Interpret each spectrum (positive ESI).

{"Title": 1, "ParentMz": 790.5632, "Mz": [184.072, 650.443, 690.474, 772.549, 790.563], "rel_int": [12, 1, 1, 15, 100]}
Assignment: Best ion formula, uncertain: C42H81NO10P+. Likely class: Glycerophospholipids. Retention 3.6 min.
Assigned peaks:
  790.563 precursor
  772.549 C42H79NO9P+ (H2O lost)
  690.474 C36H69NO9P+
  650.443 C33H65NO9P+
  184.072 C5H15NO4P+

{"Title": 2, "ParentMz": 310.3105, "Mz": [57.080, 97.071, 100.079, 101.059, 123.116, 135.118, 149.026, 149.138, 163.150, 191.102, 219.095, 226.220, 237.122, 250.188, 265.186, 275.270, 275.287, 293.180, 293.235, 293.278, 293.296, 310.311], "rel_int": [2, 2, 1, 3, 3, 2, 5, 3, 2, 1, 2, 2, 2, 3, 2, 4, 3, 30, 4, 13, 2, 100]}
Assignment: Best ion formula, uncertain: C20H40NO+. A better scan would help confirm this. Retention 3.7 min.

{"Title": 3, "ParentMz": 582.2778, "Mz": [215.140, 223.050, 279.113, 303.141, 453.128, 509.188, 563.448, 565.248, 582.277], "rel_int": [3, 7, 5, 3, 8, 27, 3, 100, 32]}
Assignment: Best ion formula, uncertain: C29H46NO7P2+. Retention 3.5 min.
Assigned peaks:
  582.277 precursor
  565.248 C29H43O7P2+ (NH3 lost)
  509.188 C25H35O7P2+ (C4H11N lost)

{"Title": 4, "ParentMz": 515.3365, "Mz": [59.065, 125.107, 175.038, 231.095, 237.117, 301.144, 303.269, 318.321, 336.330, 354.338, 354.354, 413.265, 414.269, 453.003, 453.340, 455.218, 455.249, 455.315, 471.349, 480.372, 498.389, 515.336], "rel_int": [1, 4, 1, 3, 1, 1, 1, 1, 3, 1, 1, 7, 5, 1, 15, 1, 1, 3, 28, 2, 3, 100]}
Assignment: Losses from the precursor: C2H4O2 to 455.315. Fragments with one fitting formula: 125.107 C7H13N2+. Retention 3.6 min.

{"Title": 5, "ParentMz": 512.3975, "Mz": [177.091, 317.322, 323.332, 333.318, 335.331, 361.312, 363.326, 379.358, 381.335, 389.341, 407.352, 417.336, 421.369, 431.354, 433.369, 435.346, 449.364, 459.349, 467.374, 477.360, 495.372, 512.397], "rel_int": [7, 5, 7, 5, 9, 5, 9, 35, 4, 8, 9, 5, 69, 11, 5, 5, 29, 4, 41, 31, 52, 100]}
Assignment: C29H54NO6+; most likely C29H50O6 as [M+NH4]+. No structure assigned. Retention 3.8 min.
Assigned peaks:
  512.397 precursor
  477.360 C29H49O5+ (H2O + NH3 lost)
  467.374 C28H51O5+ (CH3NO lost)
  459.349 C29H47O4+ (2 H2O + NH3 lost)
  449.364 C28H49O4+ (CH5NO2 lost)
  435.346 C27H47O4+ (C2H7NO2 lost)
  433.369 C28H49O3+ (CH5NO3 lost)
  431.354 C28H47O3+ (CH7NO3 lost)
  421.369 C27H49O3+ (C2H5NO3 lost)
  417.336 C27H45O3+ (C2H9NO3 lost)
  407.352 C26H47O3+
  389.341 C26H45O2+
  381.335 C24H45O3+
  379.358 C25H47O2+
  363.326 C24H43O2+
  361.312 C24H41O2+
  335.331 C23H43O+
  323.332 C22H43O+
  317.322 C23H41+
  177.091 C11H13O2+

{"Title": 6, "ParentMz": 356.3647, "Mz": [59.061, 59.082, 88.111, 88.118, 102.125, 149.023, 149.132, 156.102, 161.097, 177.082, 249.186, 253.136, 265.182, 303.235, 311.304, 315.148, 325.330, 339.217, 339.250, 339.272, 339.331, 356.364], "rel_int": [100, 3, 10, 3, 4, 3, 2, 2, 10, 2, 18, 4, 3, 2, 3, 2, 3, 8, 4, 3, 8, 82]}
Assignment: Fragments with one fitting formula: 88.111 C5H14N+, 59.061 C2H7N2+. Retention 3.7 min.

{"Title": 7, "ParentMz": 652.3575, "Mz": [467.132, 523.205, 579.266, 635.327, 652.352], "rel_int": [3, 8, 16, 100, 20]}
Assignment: Best ion formula, uncertain: C34H56NO7P2+. Retention 3.8 min.
Assigned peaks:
  652.352 precursor
  635.327 C34H53O7P2+ (NH3 lost)
  579.266 C30H45O7P2+ (C4H11N lost)

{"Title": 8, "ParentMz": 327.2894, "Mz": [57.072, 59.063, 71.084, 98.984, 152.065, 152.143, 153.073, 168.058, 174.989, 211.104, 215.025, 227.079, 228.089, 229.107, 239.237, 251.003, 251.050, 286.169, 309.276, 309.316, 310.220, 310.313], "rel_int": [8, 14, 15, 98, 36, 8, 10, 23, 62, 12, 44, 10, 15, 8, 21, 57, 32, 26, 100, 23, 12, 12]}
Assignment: Losses from the precursor: H2O to 309.276. Fragments with one fitting formula: 71.084 C5H11+. Retention 3.8 min.

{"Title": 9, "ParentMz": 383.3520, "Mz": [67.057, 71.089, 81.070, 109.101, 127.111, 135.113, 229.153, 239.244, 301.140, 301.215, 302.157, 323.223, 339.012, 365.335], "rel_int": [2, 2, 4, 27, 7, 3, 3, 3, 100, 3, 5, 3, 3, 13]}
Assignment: Composition C24H47O3+; not identified further. Another ion of the same compound would help confirm this. Retention 3.7 min.

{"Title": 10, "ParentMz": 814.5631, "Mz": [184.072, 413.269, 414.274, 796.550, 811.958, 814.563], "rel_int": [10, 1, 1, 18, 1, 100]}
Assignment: Best ion formula, uncertain: C44H81NO10P+. Likely class: Glycerophospholipids. Retention 3.8 min.
Assigned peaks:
  814.563 precursor
  796.550 C44H79NO9P+ (H2O lost)
  184.072 C5H15NO4P+

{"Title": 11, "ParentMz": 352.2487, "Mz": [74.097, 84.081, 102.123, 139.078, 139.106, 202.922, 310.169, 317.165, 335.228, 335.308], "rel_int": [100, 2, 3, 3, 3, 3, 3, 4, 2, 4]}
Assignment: Tentative formulas, best first: C20H34NO4+ (43% of fragment height). Fragments with one fitting formula: 74.097 C4H12N+. Retention 3.7 min.

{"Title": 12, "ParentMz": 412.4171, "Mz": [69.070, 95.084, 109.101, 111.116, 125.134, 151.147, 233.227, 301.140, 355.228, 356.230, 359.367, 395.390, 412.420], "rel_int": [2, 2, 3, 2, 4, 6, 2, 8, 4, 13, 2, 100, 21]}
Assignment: C26H54NO2+; most likely C26H50O2 as [M+NH4]+. No structure assigned. Likely class: Fatty Acyls. Retention 3.8 min.
Assigned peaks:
  395.390 C26H51O2+ (NH3 lost)
  151.147 C11H19+

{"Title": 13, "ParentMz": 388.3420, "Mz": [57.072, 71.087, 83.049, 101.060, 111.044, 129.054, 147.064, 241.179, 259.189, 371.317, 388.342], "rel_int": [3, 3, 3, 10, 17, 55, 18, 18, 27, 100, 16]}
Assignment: Likely Di(2-ethylhexyl) adipate, CCCCC(CC)COC(=O)CCCCC(=O)OCC(CC)CCCC or a close isomer (C22H42O4, [M+NH4]+). Likely class: Fatty Acyls. Retention 3.5 min.
Ranked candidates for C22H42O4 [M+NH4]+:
  Di(2-ethylhexyl) adipate, CCCCC(CC)COC(=O)CCCCC(=O)OCC(CC)CCCC (0.42)
  Dioctyl adipate, CCCCCCCCOC(=O)CCCCC(=O)OCCCCCCCC (0.07)
  other (0.51)
Assigned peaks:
  388.342 precursor
  371.317 C22H43O4+ (NH3 lost)
  259.189 C14H27O4+
  147.064 C6H11O4+
  129.054 C6H9O3+
  111.044 C6H7O2+
  101.060 C5H9O2+

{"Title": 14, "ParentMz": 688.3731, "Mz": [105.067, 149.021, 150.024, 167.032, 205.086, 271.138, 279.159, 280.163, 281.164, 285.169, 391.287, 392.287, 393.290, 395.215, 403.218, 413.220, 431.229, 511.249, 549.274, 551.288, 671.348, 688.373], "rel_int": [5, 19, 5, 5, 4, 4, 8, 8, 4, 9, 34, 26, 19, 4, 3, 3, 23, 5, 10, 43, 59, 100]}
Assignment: Tentative formulas, best first: C43H50N3O5+ (94% of fragment height). Retention 3.7 min.

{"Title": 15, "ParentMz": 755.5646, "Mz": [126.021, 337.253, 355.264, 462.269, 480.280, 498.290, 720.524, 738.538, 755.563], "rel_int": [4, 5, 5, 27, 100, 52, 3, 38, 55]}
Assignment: Tentative formulas, best first: C51H71N4O+ (100% of fragment height). Losses from the precursor: NH3 to 738.538. Retention 3.8 min.

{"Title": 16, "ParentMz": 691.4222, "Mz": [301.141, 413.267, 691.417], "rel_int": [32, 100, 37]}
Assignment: Best ion formula, uncertain: C40H60NaO8+. A better scan would help confirm this. Retention 3.5 min.

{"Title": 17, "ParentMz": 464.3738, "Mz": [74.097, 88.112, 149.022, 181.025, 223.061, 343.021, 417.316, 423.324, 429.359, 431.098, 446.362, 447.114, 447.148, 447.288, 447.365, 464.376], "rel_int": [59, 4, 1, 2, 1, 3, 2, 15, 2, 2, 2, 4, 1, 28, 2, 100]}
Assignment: Fragments with one fitting formula: 88.112 C5H14N+, 74.097 C4H12N+. Retention 3.8 min.

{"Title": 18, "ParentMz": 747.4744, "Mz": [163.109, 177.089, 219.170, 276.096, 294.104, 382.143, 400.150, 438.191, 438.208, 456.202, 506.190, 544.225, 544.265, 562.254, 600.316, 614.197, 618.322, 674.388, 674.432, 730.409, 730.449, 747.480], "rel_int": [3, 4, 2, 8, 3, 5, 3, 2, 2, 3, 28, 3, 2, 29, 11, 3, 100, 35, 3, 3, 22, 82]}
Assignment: Tentative formulas, best first: C48H63N2O5+ (89% of fragment height). Retention 3.5 min.

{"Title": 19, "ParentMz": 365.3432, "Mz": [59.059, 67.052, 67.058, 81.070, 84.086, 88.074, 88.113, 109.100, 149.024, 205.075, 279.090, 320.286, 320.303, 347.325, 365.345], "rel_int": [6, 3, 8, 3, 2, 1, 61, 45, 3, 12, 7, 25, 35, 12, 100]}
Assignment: Fragments with one fitting formula: 88.113 C5H14N+, 59.059 C2H7N2+. Retention 3.7 min.

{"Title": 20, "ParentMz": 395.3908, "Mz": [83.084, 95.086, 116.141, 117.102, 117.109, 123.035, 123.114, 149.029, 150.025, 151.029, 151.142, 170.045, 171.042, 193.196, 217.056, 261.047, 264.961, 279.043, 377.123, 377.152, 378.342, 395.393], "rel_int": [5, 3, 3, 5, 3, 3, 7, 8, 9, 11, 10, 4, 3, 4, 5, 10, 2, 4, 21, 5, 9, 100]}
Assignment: Fragments with one fitting formula: 117.102 C5H13N2O+, 95.086 C7H11+, 83.084 C6H11+. Retention 3.8 min.

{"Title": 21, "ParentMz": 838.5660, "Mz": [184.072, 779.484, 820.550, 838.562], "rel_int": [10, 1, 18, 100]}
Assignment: C46H81NO10P+; most likely C46H80NO10P as [M+H]+. No structure assigned. Likely class: Glycerophospholipids. Retention 3.6 min.
Assigned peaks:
  838.562 precursor
  820.550 C46H79NO9P+ (H2O lost)
  184.072 C5H15NO4P+

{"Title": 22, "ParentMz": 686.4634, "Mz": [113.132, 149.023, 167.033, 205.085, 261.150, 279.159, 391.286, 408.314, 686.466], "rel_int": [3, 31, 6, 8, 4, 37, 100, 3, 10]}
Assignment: Best ion formula, uncertain: C40H64NO8+. Another ion of the same compound would help confirm this. Retention 3.5 min.
Assigned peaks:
  686.466 precursor
  279.159 C16H23O4+
  205.085 C12H13O3+
  167.033 C8H7O4+
  149.023 C8H5O3+

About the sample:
Species: Mus musculus
Strain: C57BL/6
Material: plasma
Time: 16 weeks of age
Treatment: control diet
Dataset: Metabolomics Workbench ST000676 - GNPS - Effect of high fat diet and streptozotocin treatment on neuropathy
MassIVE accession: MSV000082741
